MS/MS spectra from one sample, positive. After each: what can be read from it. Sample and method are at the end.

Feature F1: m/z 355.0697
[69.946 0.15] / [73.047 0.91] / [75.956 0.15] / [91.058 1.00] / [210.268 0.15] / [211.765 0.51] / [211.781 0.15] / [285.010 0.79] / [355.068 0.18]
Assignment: Likely siloxane background ion. The spectrum may be mixed. Observed at 251 s. Collision energy 30.

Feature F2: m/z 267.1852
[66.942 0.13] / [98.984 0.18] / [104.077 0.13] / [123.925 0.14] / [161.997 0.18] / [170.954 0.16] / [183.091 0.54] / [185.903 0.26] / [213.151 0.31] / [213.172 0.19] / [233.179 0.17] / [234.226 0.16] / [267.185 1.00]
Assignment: Tentative composition C18H23N2+. The spectrum may be mixed. Observed at 252 s. Collision energy 30.

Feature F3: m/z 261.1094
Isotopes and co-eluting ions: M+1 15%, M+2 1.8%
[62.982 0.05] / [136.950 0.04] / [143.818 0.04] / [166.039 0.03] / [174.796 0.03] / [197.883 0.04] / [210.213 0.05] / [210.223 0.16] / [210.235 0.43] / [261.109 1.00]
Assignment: Tentative composition C13H18NaO4+. This ion alone may not settle the call. Observed at 252 s. Collision energy 30.

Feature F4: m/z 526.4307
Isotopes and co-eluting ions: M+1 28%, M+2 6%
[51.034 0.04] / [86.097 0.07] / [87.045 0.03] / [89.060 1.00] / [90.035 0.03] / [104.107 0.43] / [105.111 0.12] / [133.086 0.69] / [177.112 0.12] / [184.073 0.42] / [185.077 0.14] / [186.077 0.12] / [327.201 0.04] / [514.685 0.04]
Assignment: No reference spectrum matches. No formula scored well. Low-mass fragments fit 133.086 C6H13O3+, 104.107 C5H14NO+, 89.060 C4H9O2+, 86.097 C5H12N+. Observed at 252 s. Collision energy 30.

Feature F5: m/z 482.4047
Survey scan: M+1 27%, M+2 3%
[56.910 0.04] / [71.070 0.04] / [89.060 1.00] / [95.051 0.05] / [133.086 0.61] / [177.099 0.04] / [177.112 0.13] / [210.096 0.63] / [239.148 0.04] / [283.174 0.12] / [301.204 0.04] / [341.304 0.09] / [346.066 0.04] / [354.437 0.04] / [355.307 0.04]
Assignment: Tentative composition C25H56NO7+. The call may need more than this one scan. Observed at 253 s. Collision energy 30.
Structure candidates for C25H52O7 [M+NH4]+, most likely first: CCCCCCCCCCCCCOCCOCCOCCOCCOCCOCCO: 0.18 | CCCCCCCCCCCC(C)OCCOCCOCCOCCOCCOCCO (in silico): 0.04 | not listed: 0.78
Annotated peaks: m/z 239.148 C10H23O6+

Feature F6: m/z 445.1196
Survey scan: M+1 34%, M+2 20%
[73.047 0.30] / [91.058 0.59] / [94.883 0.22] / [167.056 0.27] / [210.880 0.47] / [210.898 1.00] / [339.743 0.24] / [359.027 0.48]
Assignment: Likely siloxane background ion. Observed at 253 s. Collision energy 30.

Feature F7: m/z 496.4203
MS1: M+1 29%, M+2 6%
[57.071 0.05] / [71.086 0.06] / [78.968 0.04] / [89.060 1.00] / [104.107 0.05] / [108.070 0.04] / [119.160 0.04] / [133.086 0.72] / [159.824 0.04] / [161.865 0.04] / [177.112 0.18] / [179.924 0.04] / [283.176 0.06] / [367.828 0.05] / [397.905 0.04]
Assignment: Tentatively 3,6,9,12,15,18-Hexaoxadotriacontan-1-ol, CCCCCCCCCCCCCCOCCOCCOCCOCCOCCOCCO or a related isomer (C26H54O7, [M+NH4]+). Likely class: Organooxygen compounds. Observed at 253 s. Collision energy 30.
Structure candidates for C26H54O7 [M+NH4]+, most likely first: 3,6,9,12,15,18-Hexaoxadotriacontan-1-ol, CCCCCCCCCCCCCCOCCOCCOCCOCCOCCOCCO: 0.45 | not listed: 0.55
Annotated peaks: m/z 57.071 C4H9+ | m/z 71.086 C5H11+ | m/z 283.176 C12H27O7+

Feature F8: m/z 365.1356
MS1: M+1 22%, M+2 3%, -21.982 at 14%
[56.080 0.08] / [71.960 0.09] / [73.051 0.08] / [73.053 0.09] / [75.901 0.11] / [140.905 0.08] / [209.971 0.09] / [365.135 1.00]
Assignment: Tentative composition C20H22NaO5+. This ion alone may not settle the call. Observed at 253 s. Collision energy 30.

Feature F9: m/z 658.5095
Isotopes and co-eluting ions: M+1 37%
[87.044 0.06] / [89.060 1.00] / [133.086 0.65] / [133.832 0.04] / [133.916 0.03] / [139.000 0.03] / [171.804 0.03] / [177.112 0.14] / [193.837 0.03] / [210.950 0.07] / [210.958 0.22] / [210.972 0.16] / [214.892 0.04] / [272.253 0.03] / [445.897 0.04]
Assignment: C33H72NO11+; most likely C33H68O11 as [M+NH4]+. No structure assigned. Likely class: Organooxygen compounds. Observed at 253 s. Collision energy 30.
Structure candidates for C33H68O11 [M+NH4]+, most likely first: C13-Alcohol-10-ethoxylate, CCCCCCCCCCCCCOCCOCCOCCOCCOCCOCCOCCOCCOCCOCCO: 0.15 | CCCCCCCCCCCC(C)OCCOCCOCCOCCOCCOCCOCCOCCOCCOCCO: 0.15 | CC(C)CCCCCCCCCCOCCOCCOCCOCCOCCOCCOCCOCCOCCOCCO: 0.05 | not listed: 0.65
Annotated peaks: m/z 87.044 C4H7O2+ | m/z 89.060 C4H9O2+ | m/z 133.086 C6H13O3+ | m/z 177.112 C8H17O4+

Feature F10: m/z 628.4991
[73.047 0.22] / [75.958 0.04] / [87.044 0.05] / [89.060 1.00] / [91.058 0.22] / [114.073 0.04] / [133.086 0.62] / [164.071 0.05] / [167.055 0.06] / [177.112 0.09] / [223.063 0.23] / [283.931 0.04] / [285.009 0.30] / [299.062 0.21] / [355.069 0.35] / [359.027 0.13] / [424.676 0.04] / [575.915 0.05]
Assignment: Likely siloxane background ion. The spectrum may be mixed. Observed at 254 s. Collision energy 30.

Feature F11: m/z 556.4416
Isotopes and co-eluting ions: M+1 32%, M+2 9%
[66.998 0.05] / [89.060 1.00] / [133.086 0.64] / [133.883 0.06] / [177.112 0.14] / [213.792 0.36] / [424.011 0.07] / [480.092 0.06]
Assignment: Tentatively Octaethylene glycol monododecyl ether, CCCCCCCCCCCCOCCOCCOCCOCCOCCOCCOCCOCCO or a related isomer (C28H58O9, [M+NH4]+). Likely class: Organooxygen compounds. Observed at 254 s. Collision energy 30.
Structure candidates for C28H58O9 [M+NH4]+, most likely first: Octaethylene glycol monododecyl ether, CCCCCCCCCCCCOCCOCCOCCOCCOCCOCCOCCOCCO: 0.44 | not listed: 0.56
Annotated peaks: m/z 89.060 C4H9O2+ | m/z 133.086 C6H13O3+ | m/z 177.112 C8H17O4+

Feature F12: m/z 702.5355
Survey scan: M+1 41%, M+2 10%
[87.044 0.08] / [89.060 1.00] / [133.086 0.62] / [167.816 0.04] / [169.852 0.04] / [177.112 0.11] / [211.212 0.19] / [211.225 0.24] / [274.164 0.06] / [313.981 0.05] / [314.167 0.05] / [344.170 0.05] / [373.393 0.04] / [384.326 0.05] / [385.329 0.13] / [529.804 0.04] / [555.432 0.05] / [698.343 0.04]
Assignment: C35H76NO12+; most likely C35H72O12 as [M+NH4]+. No structure assigned. Observed at 254 s. Collision energy 30.
Structure candidates for C35H72O12 [M+NH4]+, most likely first: CCCCCCCCCCCCCOCCOCCOCCOCCOCCOCCOCCOCCOCCOCCOCCO: 0.29 | CC(C)CCCCCCCCCCOCCOCCOCCOCCOCCOCCOCCOCCOCCOCCOCCO: 0.03 | not listed: 0.68
Annotated peaks: m/z 87.044 C4H7O2+ | m/z 89.060 C4H9O2+ | m/z 133.086 C6H13O3+ | m/z 177.112 C8H17O4+ | m/z 274.164 C13H24NO5+ | m/z 344.170 C16H26NO7+ | m/z 384.326 C26H42NO+

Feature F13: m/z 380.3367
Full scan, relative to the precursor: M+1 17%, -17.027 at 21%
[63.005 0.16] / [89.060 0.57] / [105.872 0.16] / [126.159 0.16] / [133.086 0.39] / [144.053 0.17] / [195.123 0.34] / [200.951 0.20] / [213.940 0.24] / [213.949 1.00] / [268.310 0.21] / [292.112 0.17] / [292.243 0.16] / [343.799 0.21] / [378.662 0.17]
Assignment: Tentative composition C20H46NO5+. Some main peaks are unassigned, so the spectrum may be mixed. Observed at 254 s. Collision energy 30.

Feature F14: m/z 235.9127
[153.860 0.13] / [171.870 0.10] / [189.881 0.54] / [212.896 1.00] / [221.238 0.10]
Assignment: Likely inorganic or metal-containing ion. Observed at 255 s. Collision energy 30.

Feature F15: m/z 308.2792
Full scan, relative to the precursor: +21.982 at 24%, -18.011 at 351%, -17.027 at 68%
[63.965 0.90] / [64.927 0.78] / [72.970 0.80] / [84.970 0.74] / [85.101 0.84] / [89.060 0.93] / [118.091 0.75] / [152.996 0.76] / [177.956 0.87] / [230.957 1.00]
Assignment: Tentative composition C16H38NO4+. This ion alone may not settle the call. Some main peaks are unassigned, so the spectrum may be mixed. Observed at 255 s. Collision energy 30.

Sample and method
Instrument: Thermo Q Exactive HF-X Orbitrap
Method: reversed phase C30, polarity switching
Run type: pooled QC
Sample: sample source: Plasma VLDL Fraction; chromatography: Reversed phase; Thermo Accucore C30 (150 x 2.1 mm, 2.6 µm); sec fraction: QC Pool
Study: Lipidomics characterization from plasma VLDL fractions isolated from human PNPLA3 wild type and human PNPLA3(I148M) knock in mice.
